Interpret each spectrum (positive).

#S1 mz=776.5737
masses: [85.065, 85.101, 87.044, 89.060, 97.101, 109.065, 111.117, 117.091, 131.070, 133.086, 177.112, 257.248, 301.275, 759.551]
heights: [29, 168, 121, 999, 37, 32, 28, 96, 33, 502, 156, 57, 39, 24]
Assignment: Likely formula C38H78O14 ([M+NH4]+, ion C38H82NO14+). Class: Organooxygen compounds. tR 647 s.
Assigned peaks: 85.101 C6H13+; 87.044 C4H7O2+; 89.060 C4H9O2+; 117.091 C6H13O2+; 177.112 C8H17O4+; 257.248 C16H33O2+
Candidates for C38H78O14 [M+NH4]+, with the chance of each: CCCCCCCCCCCCOCCOCCOCCOCCOCCOCCOCCOCCOCCOCCOCCOCCOCCO, p=30%; something else, p=70%

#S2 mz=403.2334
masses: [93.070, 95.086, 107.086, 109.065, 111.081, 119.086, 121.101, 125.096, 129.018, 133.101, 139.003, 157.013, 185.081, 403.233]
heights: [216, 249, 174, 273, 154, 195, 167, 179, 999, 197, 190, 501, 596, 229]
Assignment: Tentative composition C20H35O8+. tR 650 s.
Assigned peaks: 93.070 C7H9+; 95.086 C7H11+; 107.086 C8H11+; 109.065 C7H9O+; 111.081 C7H11O+; 119.086 C9H11+; 129.018 C5H5O4+; 157.013 C6H5O5+; 185.081 C9H13O4+; 403.233 C20H35O8+ (precursor)

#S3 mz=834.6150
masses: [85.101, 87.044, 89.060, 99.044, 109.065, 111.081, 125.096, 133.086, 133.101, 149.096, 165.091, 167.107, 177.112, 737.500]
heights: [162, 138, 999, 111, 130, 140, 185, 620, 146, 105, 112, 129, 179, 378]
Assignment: Fragments with one fitting formula: 111.081 C7H11O+, 109.065 C7H9O+, 99.044 C5H7O2+, 89.060 C4H9O2+, 87.044 C4H7O2+, 85.101 C6H13+. Commonly read as 89.060 (polyethylene glycol unit), though other structures fit. tR 661 s.

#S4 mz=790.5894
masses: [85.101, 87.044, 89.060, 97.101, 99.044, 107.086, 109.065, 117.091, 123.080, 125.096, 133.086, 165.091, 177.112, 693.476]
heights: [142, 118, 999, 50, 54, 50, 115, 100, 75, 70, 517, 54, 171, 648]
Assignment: [M+NH4]+ of C39H80O14; a weak lead is CCCCCCCCCCCCCOCCOCCOCCOCCOCCOCCOCCOCCOCCOCCOCCOCCOCCO or something close to it. tR 662 s.
Assigned peaks: 85.101 C6H13+; 87.044 C4H7O2+; 89.060 C4H9O2+; 97.101 C7H13+; 99.044 C5H7O2+; 107.086 C8H11+; 109.065 C7H9O+; 117.091 C6H13O2+; 177.112 C8H17O4+
Candidates for C39H80O14 [M+NH4]+, with the chance of each: CCCCCCCCCCCCCOCCOCCOCCOCCOCCOCCOCCOCCOCCOCCOCCOCCOCCO, p=34%; CC(C)CCCCCCCCCCOCCOCCOCCOCCOCCOCCOCCOCCOCCOCCOCCOCCOCCO, p=5%; something else, p=61%

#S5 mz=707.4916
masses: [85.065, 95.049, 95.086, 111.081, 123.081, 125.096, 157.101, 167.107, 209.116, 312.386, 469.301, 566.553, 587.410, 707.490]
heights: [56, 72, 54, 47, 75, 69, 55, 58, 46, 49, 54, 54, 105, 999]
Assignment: Tentative composition C35H72NaO12+. This ion alone may not settle the call. tR 664 s.
Assigned peaks: 85.065 C5H9O+; 95.049 C6H7O+; 95.086 C7H11+; 111.081 C7H11O+; 157.101 C12H13+; 167.107 C10H15O2+; 469.301 C22H45O10+; 707.490 C35H72NaO12+ (precursor)

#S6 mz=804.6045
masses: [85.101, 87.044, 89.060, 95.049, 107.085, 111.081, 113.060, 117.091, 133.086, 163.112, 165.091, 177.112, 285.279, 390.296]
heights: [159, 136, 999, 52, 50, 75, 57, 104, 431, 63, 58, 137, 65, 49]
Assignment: Likely formula C40H82O14 ([M+NH4]+, ion C40H86NO14+). tR 676 s.
Assigned peaks: 85.101 C6H13+; 87.044 C4H7O2+; 89.060 C4H9O2+; 95.049 C6H7O+; 107.085 C8H11+; 111.081 C7H11O+; 113.060 C6H9O2+; 117.091 C6H13O2+; 163.112 C11H15O+; 177.112 C8H17O4+; 285.279 C18H37O2+
Candidates for C40H82O14 [M+NH4]+, with the chance of each: CCCCCCCCCCCCCCOCCOCCOCCOCCOCCOCCOCCOCCOCCOCCOCCOCCOCCO, p=49%; something else, p=51%

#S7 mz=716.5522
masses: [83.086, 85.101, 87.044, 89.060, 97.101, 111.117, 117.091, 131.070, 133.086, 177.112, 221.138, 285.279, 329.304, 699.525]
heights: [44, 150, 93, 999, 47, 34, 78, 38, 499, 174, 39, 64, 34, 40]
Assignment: [M+NH4]+ of C36H74O12; a weak lead is CCCCCCCCCCCCCCOCCOCCOCCOCCOCCOCCOCCOCCOCCOCCOCCO or something close to it. Class: Organooxygen compounds. tR 677 s.
Assigned peaks: 83.086 C6H11+; 85.101 C6H13+; 87.044 C4H7O2+; 89.060 C4H9O2+; 97.101 C7H13+; 117.091 C6H13O2+; 177.112 C8H17O4+; 285.279 C18H37O2+; 699.525 C36H75O12+ (loss of NH3)
Candidates for C36H74O12 [M+NH4]+, with the chance of each: CCCCCCCCCCCCCCOCCOCCOCCOCCOCCOCCOCCOCCOCCOCCOCCO, p=69%; something else, p=31%

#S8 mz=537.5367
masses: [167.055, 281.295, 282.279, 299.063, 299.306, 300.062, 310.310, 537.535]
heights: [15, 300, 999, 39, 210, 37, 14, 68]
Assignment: [M+H]+ of C34H68N2O2; a weak lead is N-[2-(hexadecanoylamino)ethyl]hexadecanamide, CCCCCCCCCCCCCCCC(=O)NCCNC(=O)CCCCCCCCCCCCCCC or something close to it. tR 726 s.
Assigned peaks: 281.295 C18H37N2+; 282.279 C18H36NO+; 299.306 C18H39N2O+; 537.535 C34H69N2O2+ (precursor)
Candidates for C34H68N2O2 [M+H]+, with the chance of each: N-[2-(hexadecanoylamino)ethyl]hexadecanamide, CCCCCCCCCCCCCCCC(=O)NCCNC(=O)CCCCCCCCCCCCCCC, p=42%; 2-hexyl-N-[2-(2-hexyldecanoylamino)ethyl]decanamide, CCCCCCCCC(CCCCCC)C(=O)NCCNC(=O)C(CCCCCC)CCCCCCCC, p=4%; something else, p=54%

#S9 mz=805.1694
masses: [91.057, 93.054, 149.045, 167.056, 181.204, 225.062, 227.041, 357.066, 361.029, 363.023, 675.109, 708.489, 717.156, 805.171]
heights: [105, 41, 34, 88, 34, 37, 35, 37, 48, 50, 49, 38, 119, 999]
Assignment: Fragments with one fitting formula: 149.045 C5H9O5+, 93.054 C3H9O3+. tR 745 s.

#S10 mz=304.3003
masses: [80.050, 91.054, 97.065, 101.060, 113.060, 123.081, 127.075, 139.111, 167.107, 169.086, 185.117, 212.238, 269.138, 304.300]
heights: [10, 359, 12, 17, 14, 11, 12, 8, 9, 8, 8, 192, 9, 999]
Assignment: Likely formula C21H38N ([M]+, ion C21H38N+). A better scan would help confirm this. tR 780 s.
Assigned peaks: 91.054 C7H7+; 212.238 C14H30N+ (loss of C7H8); 304.300 C21H38N+ (precursor)
Candidates for C21H38N [M]+, with the chance of each: Benzododecinium, CCCCCCCCCCCC[N+](C)(C)Cc1ccccc1, p=30%; benzyl-dodecan-2-yl-dimethylazanium, CCCCCCCCCCC(C)[N+](C)(C)Cc1ccccc1, p=5%; something else, p=65%

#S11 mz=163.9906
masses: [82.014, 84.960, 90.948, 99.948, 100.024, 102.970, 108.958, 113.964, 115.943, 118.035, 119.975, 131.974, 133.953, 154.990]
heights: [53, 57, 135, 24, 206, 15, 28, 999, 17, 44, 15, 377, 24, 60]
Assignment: Likely inorganic or metal-containing ion. tR 788 s.

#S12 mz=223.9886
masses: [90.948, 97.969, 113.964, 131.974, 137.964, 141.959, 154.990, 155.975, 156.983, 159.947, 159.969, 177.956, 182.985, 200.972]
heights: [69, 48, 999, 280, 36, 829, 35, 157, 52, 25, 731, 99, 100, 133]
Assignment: Likely inorganic or metal-containing ion. tR 788 s.

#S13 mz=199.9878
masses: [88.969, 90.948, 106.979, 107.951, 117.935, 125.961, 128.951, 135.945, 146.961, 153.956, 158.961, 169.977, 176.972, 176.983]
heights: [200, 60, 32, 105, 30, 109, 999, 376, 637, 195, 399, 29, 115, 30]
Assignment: Likely inorganic or metal-containing ion. tR 872 s.

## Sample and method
MS platform: Q Exactive
Study design: Non-targeted metabolomics of dissolved organic matter extracted from seawater of a Patagonian fjord. Samples were taken at several stations and depths.
Run type: blank
Data set: DOM - Patagonia Fjord
Repository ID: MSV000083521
